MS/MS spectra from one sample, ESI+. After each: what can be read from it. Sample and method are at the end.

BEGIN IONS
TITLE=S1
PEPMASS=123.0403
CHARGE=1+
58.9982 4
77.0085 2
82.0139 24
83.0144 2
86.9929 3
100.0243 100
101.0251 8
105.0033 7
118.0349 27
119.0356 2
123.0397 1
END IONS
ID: Likely magnesium adduct ion: MgC4H7N2O+. Estimated probability 0.89. tR 13 s.

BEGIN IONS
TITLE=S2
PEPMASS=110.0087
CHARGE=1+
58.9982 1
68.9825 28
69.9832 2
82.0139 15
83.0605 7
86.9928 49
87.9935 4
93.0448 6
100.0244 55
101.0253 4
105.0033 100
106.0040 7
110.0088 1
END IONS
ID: Likely magnesium adduct ion: MgC3H4NO2+. Estimated probability 0.96. tR 13 s.

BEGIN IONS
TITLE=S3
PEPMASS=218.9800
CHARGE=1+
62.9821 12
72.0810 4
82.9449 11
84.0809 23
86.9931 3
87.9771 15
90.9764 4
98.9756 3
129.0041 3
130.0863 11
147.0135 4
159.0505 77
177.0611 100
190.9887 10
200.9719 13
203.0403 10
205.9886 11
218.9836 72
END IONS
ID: Likely inorganic or metal-containing ion. This scan alone may not settle the call. Estimated probability 0.78. tR 14 s.

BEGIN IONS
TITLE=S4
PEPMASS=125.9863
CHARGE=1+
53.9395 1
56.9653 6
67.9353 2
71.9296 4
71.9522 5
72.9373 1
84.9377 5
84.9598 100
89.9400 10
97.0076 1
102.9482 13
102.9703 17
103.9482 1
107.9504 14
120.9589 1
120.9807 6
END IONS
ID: Likely inorganic or metal-containing ion. Estimated probability 0.80. tR 5 s.

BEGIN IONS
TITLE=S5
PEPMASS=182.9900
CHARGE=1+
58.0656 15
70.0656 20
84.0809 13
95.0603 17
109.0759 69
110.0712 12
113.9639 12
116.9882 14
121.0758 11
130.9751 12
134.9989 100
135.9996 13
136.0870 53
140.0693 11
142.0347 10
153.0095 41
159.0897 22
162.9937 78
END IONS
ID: Likely inorganic or metal-containing ion. This scan alone may not settle the call. Estimated probability 0.78. tR 14 s.

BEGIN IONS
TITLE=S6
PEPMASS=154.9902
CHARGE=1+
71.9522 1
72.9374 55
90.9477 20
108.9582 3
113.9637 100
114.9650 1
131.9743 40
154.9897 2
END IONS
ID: Likely inorganic or metal-containing ion. Estimated probability 0.80. tR 6 s.

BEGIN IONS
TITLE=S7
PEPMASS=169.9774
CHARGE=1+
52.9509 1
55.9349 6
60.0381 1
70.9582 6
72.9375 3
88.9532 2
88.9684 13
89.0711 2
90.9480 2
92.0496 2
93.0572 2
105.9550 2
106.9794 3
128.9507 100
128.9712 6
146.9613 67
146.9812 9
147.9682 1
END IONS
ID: Likely inorganic or metal-containing ion. Estimated probability 0.80. tR 7 s.

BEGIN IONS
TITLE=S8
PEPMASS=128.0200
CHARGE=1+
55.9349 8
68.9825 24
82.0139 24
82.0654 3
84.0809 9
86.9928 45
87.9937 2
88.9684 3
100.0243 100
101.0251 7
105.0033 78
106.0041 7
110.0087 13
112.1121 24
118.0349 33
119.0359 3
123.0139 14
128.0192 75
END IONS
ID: Likely magnesium adduct ion: MgC3H6NO3+. Estimated probability 0.86. tR 13 s.

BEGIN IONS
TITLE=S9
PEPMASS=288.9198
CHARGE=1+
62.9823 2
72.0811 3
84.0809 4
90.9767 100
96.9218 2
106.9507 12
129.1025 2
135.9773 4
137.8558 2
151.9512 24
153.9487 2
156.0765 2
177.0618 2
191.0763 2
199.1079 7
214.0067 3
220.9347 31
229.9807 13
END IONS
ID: Likely inorganic or metal-containing ion. Estimated probability 0.80. tR 15 s.

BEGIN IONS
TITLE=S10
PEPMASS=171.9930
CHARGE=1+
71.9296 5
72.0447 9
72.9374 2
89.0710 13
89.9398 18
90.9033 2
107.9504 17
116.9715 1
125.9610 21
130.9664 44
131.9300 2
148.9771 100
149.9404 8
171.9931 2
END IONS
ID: Likely inorganic or metal-containing ion. Estimated probability 0.80. tR 5 s.

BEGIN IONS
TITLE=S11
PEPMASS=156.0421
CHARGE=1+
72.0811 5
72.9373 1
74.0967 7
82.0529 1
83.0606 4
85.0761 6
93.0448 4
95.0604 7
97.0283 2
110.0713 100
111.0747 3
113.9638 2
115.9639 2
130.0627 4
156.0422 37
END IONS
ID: Likely inorganic or metal-containing ion. This scan alone may not settle the call. Estimated probability 0.78. tR 14 s.

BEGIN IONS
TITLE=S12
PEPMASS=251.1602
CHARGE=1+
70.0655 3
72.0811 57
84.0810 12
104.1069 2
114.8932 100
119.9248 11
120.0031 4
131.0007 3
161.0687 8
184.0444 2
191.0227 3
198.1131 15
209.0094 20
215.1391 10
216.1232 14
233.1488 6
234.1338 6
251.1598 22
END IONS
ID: Ion C10H23N2O5+, likely [M+H]+ of C10H22N2O5; structure open. Some main peaks are unassigned, so the spectrum may be mixed. tR 15 s.

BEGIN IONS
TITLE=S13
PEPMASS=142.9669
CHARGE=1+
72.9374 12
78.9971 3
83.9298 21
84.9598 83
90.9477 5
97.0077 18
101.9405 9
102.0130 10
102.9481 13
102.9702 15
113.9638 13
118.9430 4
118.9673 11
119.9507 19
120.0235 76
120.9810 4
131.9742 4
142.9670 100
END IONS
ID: Likely inorganic or metal-containing ion. Estimated probability 0.80. tR 5 s.

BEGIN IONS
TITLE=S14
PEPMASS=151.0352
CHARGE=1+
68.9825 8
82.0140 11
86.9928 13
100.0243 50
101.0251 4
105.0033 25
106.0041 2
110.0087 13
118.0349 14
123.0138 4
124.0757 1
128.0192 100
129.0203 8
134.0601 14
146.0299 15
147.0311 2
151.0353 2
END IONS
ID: Likely magnesium adduct ion: MgC5H7N2O2+. Estimated probability 0.79. tR 14 s.

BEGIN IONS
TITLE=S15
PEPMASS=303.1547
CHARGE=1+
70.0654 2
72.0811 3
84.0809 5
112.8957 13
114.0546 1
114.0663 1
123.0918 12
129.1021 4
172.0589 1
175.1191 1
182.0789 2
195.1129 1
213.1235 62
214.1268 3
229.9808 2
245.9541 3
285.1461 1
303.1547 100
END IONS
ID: Formula candidates: C13H23N2O6+, score 0.79. Top candidate: [M+H]+ of C13H22N2O6. Under C13H23N2O6+: fragments: 213.1235 C10H17N2O3+, 129.1021 C6H13N2O+, 123.0918 C7H11N2+, 84.0809 C5H10N+, 72.0811 C4H10N+. Precursor loses C6H12O6 to 123.0918. tR 16 s.

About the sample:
Source: Rattus
Instrument: Q Exactive
Preparation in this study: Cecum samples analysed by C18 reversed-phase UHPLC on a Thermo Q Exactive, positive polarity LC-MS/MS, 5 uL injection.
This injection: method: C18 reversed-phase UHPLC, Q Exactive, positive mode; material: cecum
Project: SEED - Rat Cecum
Accession: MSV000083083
